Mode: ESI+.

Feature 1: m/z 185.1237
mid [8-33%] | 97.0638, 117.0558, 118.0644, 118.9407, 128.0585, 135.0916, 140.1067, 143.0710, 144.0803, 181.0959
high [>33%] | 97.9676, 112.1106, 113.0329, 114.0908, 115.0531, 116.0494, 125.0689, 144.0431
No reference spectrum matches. No formula scored well. Small ions: 112.1106 C7H14N+. Retention time: 3.4 min.

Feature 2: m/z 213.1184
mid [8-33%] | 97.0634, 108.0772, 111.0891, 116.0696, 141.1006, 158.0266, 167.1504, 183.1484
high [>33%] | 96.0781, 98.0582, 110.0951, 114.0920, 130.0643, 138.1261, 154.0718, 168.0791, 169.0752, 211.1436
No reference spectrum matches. No formula scored well. Small ions: 116.0696 C5H10NO2+. Retention time: 3.4 min.

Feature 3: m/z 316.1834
low [<8%] | 112.1108 [C7H14N+], 117.0737, 130.0636 [C9H8N+], 146.0603 [C9H8NO+], 159.0919 [C10H11N2+], 169.1335 [C9H17N2O+], 174.1322
mid [8-33%] | 102.0535 [C4H8NO2+], 128.1062 [C7H14NO+], 130.0493 [C5H8NO3+], 142.0856 [C7H12NO2+], 148.0597 [C5H10NO4+], 188.0707 [C11H10NO2+], 199.1073 [C9H15N2O3+]
high [>33%] | 116.0696 [C5H10NO2+], 173.1285 [C8H17N2O2+]
Ion C14H26N3O5+, likely [M+H]+ of C14H25N3O5; structure open. Class: Carboxylic acids and derivatives. Retention time: 3.4 min.
Structure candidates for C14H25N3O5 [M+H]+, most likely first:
  13% Thr-Val-Pro, CC(C)C(NC(=O)C(N)C(C)O)C(=O)N1CCCC1C(=O)O
  8% Ser-Ile-Pro, CCC(C)C(NC(=O)C(N)CO)C(=O)N1CCCC1C(=O)O
  4% Ser-Leu-Pro, CC(C)CC(NC(=O)C(N)CO)C(=O)N1CCCC1C(=O)O
  75% other

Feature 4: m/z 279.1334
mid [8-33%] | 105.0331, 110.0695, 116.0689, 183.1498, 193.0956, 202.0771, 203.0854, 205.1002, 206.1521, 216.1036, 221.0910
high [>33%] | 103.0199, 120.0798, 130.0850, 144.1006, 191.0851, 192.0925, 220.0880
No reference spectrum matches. Formula candidates: C11H23N2O4S+ (score 0.33, explains 91%). Small ions: 116.0689 C5H10NO2+. Retention time: 3.4 min.

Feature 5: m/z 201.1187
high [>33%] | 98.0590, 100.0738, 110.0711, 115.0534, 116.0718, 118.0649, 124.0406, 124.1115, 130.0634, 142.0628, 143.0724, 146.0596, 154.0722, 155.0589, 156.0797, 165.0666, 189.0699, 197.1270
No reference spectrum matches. No formula scored well. Retention time: 3.5 min.

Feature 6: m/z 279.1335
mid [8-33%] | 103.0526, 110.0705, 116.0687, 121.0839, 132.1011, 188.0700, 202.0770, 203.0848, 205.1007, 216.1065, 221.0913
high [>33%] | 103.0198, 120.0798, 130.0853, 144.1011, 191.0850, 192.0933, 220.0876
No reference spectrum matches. Formula candidates: C11H23N2O4S+ (score 0.24, explains 91%). Small ions: 116.0687 C5H10NO2+. Retention time: 3.6 min.

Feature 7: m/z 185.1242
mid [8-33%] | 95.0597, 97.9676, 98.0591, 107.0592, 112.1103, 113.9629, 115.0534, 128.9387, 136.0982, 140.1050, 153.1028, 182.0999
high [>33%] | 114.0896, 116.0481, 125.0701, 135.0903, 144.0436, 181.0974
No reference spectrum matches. No formula scored well. Retention time: 3.6 min.

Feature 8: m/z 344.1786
low [<8%] | 96.0791 [C6H10N+], 110.0704 [C5H8N3+], 117.0730, 141.1019 [C7H13N2O+], 181.1324 [C10H17N2O+], 183.1121 [C9H15N2O2+]
mid [8-33%] | 156.1010 [C8H14NO2+]
high [>33%] | 116.0696 [C5H10NO2+], 201.1231 [C9H17N2O3+]
Ion C15H26N3O6+, likely [M+H]+ of C15H25N3O6; structure open. Retention time: 3.6 min.
Structure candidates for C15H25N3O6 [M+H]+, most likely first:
  28% Asp-Ile-Pro, CCC(C)C(NC(=O)C(N)CC(=O)O)C(=O)N1CCCC1C(=O)O
  5% Asp-Leu-Pro, CC(C)CC(NC(=O)C(N)CC(=O)O)C(=O)N1CCCC1C(=O)O
  67% other

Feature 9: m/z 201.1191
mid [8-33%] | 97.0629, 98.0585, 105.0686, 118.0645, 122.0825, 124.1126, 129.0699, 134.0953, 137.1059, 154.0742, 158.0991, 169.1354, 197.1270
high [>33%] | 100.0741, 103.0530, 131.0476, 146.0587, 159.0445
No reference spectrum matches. No formula scored well. Small ions: 124.1126 C8H14N+. Retention time: 3.6 min.

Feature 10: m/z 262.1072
mid [8-33%] | 98.0591 [C5H8NO+], 98.0956 [C6H12N+], 103.0529 [C8H7+], 107.0500 [C7H7O+], 110.0695, 117.0740, 121.0843, 129.1014, 130.0850 [C6H12NO2+], 131.0497 [C9H7O+], 132.1035, 135.0926, 136.0762 [C8H10NO+], 144.1024, 192.0937
high [>33%] | 116.0696 [C5H10NO2+], 120.0797 [C8H10N+], 130.0645 [C9H8N+]
Tentative composition C14H16NO4+. Retention time: 3.6 min.

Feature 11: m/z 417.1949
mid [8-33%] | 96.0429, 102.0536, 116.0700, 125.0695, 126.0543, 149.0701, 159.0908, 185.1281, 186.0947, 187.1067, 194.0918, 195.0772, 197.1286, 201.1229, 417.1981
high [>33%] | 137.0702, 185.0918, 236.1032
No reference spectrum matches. No formula scored well. Small ions: 116.0700 C5H10NO2+, 102.0536 C4H8NO2+. Retention time: 3.7 min.

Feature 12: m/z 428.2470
mid [8-33%] | 98.0953 [C6H12N+], 110.0698 [C5H8N3+], 112.1114 [C7H14N+], 129.1013, 133.0601 [C4H9N2O3+], 141.1376 [C8H17N2+], 183.1127 [C9H15N2O2+], 183.1495 [C10H19N2O+], 185.0921 [C8H13N2O3+], 198.1313, 201.1231 [C9H17N2O3+], 203.0657 [C7H11N2O5+], 213.1239, 296.1944
high [>33%] | 116.0695 [C5H10NO2+], 155.1176 [C8H15N2O+], 169.1339 [C9H17N2O+], 197.1281 [C10H17N2O2+]
Ion C19H34N5O6+, likely [M+H]+ of C19H33N5O6; structure open. A better scan would help confirm this. Retention time: 3.7 min.

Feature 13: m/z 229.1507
low [<8%] | 100.9306, 146.0602
mid [8-33%] | 103.0527 [C8H7+], 110.0690, 114.0897 [C6H12NO+], 115.0538 [C9H7+], 125.0702 [C6H9N2O+], 130.0646 [C9H8N+ (loss of C2H13NO3)], 144.0788 [C10H10N+ (loss of CH11NO3)], 153.1016 [C8H13N2O+ (loss of C3H8O2)], 156.0799, 168.0807, 182.0858, 184.0938
high [>33%] | 143.0721, 158.0966 [C11H12N+ (loss of H9NO3)], 181.0973 [C9H13N2O2+ (loss of C2H8O)], 183.0911
Tentative composition C11H21N2O3+. A better scan would help confirm this. Retention time: 3.7 min.

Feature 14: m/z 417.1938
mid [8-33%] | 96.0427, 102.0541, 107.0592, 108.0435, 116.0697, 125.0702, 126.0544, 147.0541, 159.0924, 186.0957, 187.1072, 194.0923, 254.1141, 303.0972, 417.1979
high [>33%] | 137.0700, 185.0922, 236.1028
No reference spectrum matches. No formula scored well. Small ions: 116.0697 C5H10NO2+, 102.0541 C4H8NO2+. Retention time: 3.7 min.

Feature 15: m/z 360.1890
low [<8%] | 102.0537 [C4H8NO2+], 121.0829, 130.0487 [C5H8NO3+], 132.1022 [C6H14NO2+], 180.1133 [C9H14N3O+], 181.0609 [C8H9N2O3+]
mid [8-33%] | 98.0581 [C5H8NO+], 110.0712 [C5H8N3+], 139.0492 [C6H7N2O2+], 167.0446 [C7H7N2O3+], 209.0562 [C9H9N2O4+], 216.0880, 217.1343 [C13H17N2O+], 227.0670 [C14H11O3+], 245.1290 [C14H17N2O2+]
high [>33%] | 116.0694 [C5H10NO2+], 120.0798 [C8H10N+], 213.1232 [C10H17N2O3+]
Likely Phe-Pro-Pro, NC(Cc1ccccc1)C(=O)N1CCCC1C(=O)N1CCCC1C(=O)O or a close isomer (C19H25N3O4, [M+H]+). Retention time: 3.8 min.
Structure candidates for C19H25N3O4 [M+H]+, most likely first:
  72% Phe-Pro-Pro, NC(Cc1ccccc1)C(=O)N1CCCC1C(=O)N1CCCC1C(=O)O
  4% Pro-Phe-Pro, O=C(NC(Cc1ccccc1)C(=O)N1CCCC1C(=O)O)C1CCCN1
  24% other

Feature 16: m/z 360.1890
low [<8%] | 121.0825, 129.1007, 180.1131 [C9H14N3O+], 226.1179 [C10H16N3O3+]
mid [8-33%] | 98.0588 [C5H8NO+], 102.0530 [C4H8NO2+], 110.0700 [C5H8N3+], 130.0486 [C5H8NO3+], 132.1012 [C6H14NO2+], 181.1323 [C10H17N2O+], 214.1262, 216.0883, 217.1338 [C13H17N2O+], 245.1278 [C14H17N2O2+], 261.1436
high [>33%] | 116.0697 [C5H10NO2+], 120.0798 [C8H10N+], 213.1233 [C10H17N2O3+]
Likely Phe-Pro-Pro, NC(Cc1ccccc1)C(=O)N1CCCC1C(=O)N1CCCC1C(=O)O or a close isomer (C19H25N3O4, [M+H]+). Class: Polypeptides. Retention time: 3.8 min.
Structure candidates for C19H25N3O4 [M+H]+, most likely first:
  73% Phe-Pro-Pro, NC(Cc1ccccc1)C(=O)N1CCCC1C(=O)N1CCCC1C(=O)O
  27% other

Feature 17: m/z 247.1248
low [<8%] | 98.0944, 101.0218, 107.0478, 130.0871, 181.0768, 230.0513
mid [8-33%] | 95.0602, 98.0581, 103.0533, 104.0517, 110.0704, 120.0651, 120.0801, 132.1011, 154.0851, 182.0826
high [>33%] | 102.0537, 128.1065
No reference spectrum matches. No formula scored well. Small ions: 130.0871 C6H12NO2+, 102.0537 C4H8NO2+, 98.0944 C6H12N+. Retention time: 3.9 min.

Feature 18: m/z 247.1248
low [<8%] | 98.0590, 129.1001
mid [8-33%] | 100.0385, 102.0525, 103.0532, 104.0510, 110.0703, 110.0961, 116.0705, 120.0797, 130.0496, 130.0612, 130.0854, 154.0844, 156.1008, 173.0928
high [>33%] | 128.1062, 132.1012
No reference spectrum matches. Formula candidates: C10H19N2O5+ (score 0.09, explains 91%). Small ions: 116.0705 C5H10NO2+, 102.0525 C4H8NO2+. Retention time: 3.9 min.

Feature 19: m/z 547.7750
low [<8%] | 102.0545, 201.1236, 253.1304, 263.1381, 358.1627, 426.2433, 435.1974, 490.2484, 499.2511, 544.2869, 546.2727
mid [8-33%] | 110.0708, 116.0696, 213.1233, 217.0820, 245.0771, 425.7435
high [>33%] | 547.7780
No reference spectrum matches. No formula scored well. Small ions: 116.0696 C5H10NO2+, 102.0545 C4H8NO2+. Retention time: 4.0 min.

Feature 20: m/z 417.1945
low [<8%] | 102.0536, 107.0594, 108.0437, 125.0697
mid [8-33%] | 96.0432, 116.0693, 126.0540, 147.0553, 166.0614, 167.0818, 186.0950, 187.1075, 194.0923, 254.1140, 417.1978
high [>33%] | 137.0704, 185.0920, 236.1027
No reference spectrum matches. No formula scored well. Small ions: 116.0693 C5H10NO2+, 102.0536 C4H8NO2+. Retention time: 4.0 min.

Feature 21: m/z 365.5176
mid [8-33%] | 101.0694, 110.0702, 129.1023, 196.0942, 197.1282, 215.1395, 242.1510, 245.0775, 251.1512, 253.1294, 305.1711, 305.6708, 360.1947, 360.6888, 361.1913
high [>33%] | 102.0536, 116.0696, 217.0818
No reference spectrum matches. No formula scored well. Small ions: 116.0696 C5H10NO2+, 102.0536 C4H8NO2+, 101.0694 C4H9N2O+. Retention time: 4.0 min.

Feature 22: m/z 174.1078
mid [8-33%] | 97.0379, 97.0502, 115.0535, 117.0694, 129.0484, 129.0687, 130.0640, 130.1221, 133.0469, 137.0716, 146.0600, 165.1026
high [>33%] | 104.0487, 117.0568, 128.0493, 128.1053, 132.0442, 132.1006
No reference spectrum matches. No formula scored well. Retention time: 4.1 min.

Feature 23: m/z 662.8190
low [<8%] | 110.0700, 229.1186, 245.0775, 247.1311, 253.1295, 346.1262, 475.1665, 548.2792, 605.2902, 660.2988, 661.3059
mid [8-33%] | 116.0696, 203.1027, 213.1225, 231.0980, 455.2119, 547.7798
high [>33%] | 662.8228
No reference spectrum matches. No formula scored well. Small ions: 116.0696 C5H10NO2+. Retention time: 4.1 min.

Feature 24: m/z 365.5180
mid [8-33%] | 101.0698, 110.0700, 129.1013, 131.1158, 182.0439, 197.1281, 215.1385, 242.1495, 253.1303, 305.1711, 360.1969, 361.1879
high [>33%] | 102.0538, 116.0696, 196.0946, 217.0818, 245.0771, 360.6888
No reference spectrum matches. No formula scored well. Small ions: 116.0696 C5H10NO2+, 102.0538 C4H8NO2+, 101.0698 C4H9N2O+. Retention time: 4.1 min.

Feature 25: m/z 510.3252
low [<8%] | 197.1287 [C10H17N2O2+], 312.1918 [C15H26N3O4+]
mid [8-33%] | 116.0696 [C5H10NO2+], 171.1492 [C9H19N2O+], 199.1440 [C10H19N2O2+], 214.1266
high [>33%] | 213.1232 [C10H17N2O3+]
Likely CC(C)C(N)C(=O)NC(C(=O)NC(C(=O)N1CCCC1C(=O)N1CCCC1C(=O)O)C(C)C)C(C)C or a close isomer (C25H43N5O6, [M+H]+). Retention time: 4.1 min.
Structure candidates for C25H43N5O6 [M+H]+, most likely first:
  78% CC(C)C(N)C(=O)NC(C(=O)NC(C(=O)N1CCCC1C(=O)N1CCCC1C(=O)O)C(C)C)C(C)C
  22% other

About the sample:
Species: Photorhabdus or Xenorhabdus
Mass spectrometer: impact
Preparation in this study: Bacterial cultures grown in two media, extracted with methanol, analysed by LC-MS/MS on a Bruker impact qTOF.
Extract: methanol
Method: Bruker impact qTOF LC-MS/MS
Material: bacterial culture extract
Dataset: PhotoXeno Thai screen
MassIVE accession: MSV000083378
